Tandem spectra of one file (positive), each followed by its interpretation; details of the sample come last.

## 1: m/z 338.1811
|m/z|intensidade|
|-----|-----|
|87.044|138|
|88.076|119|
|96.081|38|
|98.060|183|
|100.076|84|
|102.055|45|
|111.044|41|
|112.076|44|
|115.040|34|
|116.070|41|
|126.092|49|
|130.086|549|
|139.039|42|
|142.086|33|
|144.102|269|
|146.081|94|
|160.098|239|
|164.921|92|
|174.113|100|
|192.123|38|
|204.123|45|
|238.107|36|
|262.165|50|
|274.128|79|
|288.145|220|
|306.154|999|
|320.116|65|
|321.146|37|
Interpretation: By mass alone: 174.113 C8H16NO3+, 146.081 C6H12NO3+, 144.102 C7H14NO2+, 130.086 C6H12NO2+, 100.076 C5H10NO+, 98.060 C5H8NO+, 88.076 C4H10NO+, 87.044 C4H7O2+. RT = 41 s

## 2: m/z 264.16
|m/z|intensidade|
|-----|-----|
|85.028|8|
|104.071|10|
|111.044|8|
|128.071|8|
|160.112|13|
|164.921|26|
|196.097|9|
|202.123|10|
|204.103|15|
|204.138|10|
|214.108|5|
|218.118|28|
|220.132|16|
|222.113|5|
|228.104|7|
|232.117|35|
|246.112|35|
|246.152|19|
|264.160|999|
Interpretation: By mass alone: 160.112 C11H14N+, 128.071 C6H10NO2+, 111.044 C6H7O2+, 104.071 C4H10NO2+, 85.028 C4H5O2+. RT = 41 s

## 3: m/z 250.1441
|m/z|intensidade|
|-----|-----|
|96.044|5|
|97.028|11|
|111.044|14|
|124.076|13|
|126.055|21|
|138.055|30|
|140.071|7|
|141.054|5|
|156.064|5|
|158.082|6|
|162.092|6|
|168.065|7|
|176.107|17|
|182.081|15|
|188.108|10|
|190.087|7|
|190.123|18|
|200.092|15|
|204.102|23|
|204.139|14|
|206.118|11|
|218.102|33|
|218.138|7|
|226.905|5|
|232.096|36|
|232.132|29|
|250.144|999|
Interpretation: By mass alone: 168.065 C8H10NO3+, 158.082 C7H12NO3+, 141.054 C7H9O3+, 140.071 C7H10NO2+, 138.055 C7H8NO2+, 126.055 C6H8NO2+, 124.076 C7H10NO+, 111.044 C6H7O2+, 97.028 C5H5O2+, 96.044 C5H6NO+. RT = 41 s

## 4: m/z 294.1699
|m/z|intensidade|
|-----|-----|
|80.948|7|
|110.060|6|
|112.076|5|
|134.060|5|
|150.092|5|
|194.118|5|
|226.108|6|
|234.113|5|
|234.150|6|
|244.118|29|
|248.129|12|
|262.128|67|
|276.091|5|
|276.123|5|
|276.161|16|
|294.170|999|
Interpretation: By mass alone: 150.092 C9H12NO+, 112.076 C6H10NO+, 110.060 C6H8NO+. RT = 42 s

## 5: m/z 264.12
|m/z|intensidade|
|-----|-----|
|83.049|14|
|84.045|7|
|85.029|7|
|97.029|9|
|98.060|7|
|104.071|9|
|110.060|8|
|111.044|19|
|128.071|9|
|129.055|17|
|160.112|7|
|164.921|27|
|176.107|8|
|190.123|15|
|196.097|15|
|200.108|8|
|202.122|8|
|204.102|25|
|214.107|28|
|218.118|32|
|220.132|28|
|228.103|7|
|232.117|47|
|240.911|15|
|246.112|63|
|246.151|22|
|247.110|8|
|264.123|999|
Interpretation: By mass alone: 129.055 C6H9O3+, 128.071 C6H10NO2+, 111.044 C6H7O2+, 110.060 C6H8NO+, 104.071 C4H10NO2+, 98.060 C5H8NO+, 97.029 C5H5O2+, 85.029 C4H5O2+, 84.045 C4H6NO+, 83.049 C5H7O+. RT = 42 s

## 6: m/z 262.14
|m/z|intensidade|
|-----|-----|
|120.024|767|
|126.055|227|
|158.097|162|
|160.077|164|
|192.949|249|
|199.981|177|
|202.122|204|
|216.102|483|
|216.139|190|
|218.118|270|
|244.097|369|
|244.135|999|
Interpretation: By mass alone: 126.055 C6H8NO2+. RT = 42 s

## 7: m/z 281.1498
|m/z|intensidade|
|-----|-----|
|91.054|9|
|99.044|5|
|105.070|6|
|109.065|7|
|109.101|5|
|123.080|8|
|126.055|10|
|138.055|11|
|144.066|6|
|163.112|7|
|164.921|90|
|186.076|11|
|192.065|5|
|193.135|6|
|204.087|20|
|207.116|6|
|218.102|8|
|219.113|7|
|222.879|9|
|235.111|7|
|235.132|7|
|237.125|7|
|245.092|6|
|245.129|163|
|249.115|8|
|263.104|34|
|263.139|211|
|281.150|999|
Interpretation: By mass alone: 138.055 C7H8NO2+. RT = 42 s

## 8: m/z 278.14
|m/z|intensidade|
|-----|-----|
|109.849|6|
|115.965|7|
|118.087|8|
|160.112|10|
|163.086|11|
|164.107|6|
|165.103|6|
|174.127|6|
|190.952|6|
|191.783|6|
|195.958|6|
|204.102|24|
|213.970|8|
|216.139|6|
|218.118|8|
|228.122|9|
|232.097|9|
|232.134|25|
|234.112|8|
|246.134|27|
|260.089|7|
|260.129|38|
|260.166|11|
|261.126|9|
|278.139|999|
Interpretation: By mass alone: 174.127 C12H16N+, 160.112 C11H14N+, 118.087 C5H12NO2+. RT = 43 s

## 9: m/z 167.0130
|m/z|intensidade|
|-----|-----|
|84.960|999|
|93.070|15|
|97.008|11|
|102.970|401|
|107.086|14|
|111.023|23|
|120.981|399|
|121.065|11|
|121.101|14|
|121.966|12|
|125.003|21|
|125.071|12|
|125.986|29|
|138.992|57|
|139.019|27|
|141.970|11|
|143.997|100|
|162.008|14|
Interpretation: Likely inorganic or metal-containing ion. RT = 46 s

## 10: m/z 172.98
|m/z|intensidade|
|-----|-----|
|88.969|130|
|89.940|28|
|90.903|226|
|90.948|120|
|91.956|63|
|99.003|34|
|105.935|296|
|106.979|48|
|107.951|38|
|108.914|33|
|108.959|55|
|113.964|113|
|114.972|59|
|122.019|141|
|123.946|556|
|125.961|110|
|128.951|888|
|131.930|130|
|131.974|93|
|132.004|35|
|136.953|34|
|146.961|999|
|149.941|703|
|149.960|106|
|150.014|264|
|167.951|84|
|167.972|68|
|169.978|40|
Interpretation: Likely inorganic or metal-containing ion. RT = 47 s

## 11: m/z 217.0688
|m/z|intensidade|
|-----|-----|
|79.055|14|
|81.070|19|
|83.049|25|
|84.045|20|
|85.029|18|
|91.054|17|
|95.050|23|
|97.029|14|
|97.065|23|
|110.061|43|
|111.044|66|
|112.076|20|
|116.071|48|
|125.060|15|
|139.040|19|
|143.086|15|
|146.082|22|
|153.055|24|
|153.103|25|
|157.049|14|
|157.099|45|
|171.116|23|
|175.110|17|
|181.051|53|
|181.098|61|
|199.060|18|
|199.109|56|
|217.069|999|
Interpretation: By mass alone: 143.086 C11H11+, 125.060 C7H9O2+, 112.076 C6H10NO+, 110.061 C6H8NO+, 97.029 C5H5O2+, 91.054 C7H7+, 84.045 C4H6NO+, 79.055 C6H7+. Often a marker: 91.054 (benzyl or tropylium), 84.045 (glutamate or glutamine fragment); isomers are possible. RT = 51 s

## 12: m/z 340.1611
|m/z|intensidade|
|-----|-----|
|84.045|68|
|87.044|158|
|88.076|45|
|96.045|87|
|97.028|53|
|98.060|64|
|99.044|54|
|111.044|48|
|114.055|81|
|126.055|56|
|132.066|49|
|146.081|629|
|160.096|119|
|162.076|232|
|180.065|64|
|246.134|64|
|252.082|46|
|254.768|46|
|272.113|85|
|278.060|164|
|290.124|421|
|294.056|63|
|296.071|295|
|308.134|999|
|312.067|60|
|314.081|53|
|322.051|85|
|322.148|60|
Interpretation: By mass alone: 162.076 C6H12NO4+, 146.081 C6H12NO3+, 126.055 C6H8NO2+, 114.055 C5H8NO2+, 99.044 C5H7O2+, 98.060 C5H8NO+, 97.028 C5H5O2+, 96.045 C5H6NO+, 87.044 C4H7O2+, 84.045 C4H6NO+. RT = 52 s

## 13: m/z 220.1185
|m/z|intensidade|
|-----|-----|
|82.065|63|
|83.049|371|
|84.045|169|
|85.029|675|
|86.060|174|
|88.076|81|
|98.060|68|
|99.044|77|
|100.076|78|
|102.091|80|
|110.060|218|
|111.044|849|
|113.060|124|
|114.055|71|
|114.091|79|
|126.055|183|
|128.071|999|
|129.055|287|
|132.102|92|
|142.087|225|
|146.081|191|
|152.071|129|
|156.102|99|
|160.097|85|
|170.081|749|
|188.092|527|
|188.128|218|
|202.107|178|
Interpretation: By mass alone: 160.097 C7H14NO3+, 156.102 C8H14NO2+, 146.081 C6H12NO3+, 142.087 C7H12NO2+, 132.102 C6H14NO2+, 129.055 C6H9O3+, 128.071 C6H10NO2+, 114.091 C6H12NO+, 114.055 C5H8NO2+, 113.060 C6H9O2+, 102.091 C5H12NO+, 100.076 C5H10NO+, 99.044 C5H7O2+, 98.060 C5H8NO+, 88.076 C4H10NO+, 86.060 C4H8NO+, 85.029 C4H5O2+, 84.045 C4H6NO+, 83.049 C5H7O+, 82.065 C5H8N+. Often a marker: 84.045 (glutamate or glutamine fragment); isomers are possible. RT = 56 s

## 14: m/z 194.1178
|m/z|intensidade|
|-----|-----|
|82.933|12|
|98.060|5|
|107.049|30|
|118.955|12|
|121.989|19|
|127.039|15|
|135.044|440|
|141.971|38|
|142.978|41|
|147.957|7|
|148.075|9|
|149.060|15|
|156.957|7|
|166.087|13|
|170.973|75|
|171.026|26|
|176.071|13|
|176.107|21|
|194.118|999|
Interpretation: By mass alone: 107.049 C7H7O+. RT = 62 s

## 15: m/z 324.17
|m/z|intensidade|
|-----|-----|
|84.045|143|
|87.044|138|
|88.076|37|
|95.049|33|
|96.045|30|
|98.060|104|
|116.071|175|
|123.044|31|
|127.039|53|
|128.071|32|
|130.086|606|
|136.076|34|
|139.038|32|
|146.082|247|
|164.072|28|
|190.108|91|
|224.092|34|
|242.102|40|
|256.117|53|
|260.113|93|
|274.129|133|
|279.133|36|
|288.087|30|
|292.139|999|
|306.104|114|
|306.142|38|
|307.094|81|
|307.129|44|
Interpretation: By mass alone: 146.082 C6H12NO3+, 130.086 C6H12NO2+, 116.071 C5H10NO2+, 98.060 C5H8NO+, 87.044 C4H7O2+, 84.045 C4H6NO+. RT = 68 s

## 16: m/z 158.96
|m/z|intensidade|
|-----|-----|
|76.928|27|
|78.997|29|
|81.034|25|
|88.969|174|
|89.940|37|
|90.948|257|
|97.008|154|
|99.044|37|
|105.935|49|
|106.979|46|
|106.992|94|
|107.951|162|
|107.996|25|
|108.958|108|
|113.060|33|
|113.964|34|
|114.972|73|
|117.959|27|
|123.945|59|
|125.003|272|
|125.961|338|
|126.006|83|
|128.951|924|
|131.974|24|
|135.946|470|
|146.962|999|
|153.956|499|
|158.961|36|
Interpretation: Likely inorganic or metal-containing ion. RT = 69 s

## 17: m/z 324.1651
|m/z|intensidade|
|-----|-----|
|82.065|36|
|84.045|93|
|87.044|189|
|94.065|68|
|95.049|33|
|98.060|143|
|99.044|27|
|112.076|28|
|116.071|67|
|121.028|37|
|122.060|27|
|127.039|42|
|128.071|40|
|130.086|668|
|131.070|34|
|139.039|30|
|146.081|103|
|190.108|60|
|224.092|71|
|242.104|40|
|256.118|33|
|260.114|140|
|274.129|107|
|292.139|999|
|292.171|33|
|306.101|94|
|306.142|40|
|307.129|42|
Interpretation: By mass alone: 146.081 C6H12NO3+, 130.086 C6H12NO2+, 116.071 C5H10NO2+, 98.060 C5H8NO+, 94.065 C6H8N+, 87.044 C4H7O2+, 84.045 C4H6NO+. RT = 73 s

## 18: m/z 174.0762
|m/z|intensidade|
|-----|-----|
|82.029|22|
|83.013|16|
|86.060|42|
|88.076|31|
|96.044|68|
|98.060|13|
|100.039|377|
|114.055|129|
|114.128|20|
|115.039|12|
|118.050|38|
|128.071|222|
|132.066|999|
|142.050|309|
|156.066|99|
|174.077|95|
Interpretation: By mass alone: 156.066 C7H10NO3+, 142.050 C6H8NO3+, 132.066 C5H10NO3+, 128.071 C6H10NO2+, 114.055 C5H8NO2+, 100.039 C4H6NO2+, 96.044 C5H6NO+. RT = 85 s

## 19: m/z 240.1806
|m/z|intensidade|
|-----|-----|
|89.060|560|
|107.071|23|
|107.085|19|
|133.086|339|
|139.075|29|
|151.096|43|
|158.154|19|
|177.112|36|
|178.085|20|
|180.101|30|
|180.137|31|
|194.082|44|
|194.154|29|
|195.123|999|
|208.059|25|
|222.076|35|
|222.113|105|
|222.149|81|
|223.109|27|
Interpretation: Unassigned. RT = 99 s

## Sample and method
Source given for the study: environmental samples
MS platform: Q Exactive
Sample metadata: extract: PPL solid-phase extraction, methanol elution; latitude and longitude as deposited: 34.85 N, 121.45 W; material: seawater dissolved organic matter; method: C18 reverse phase, positive ESI, Q Exactive
Project: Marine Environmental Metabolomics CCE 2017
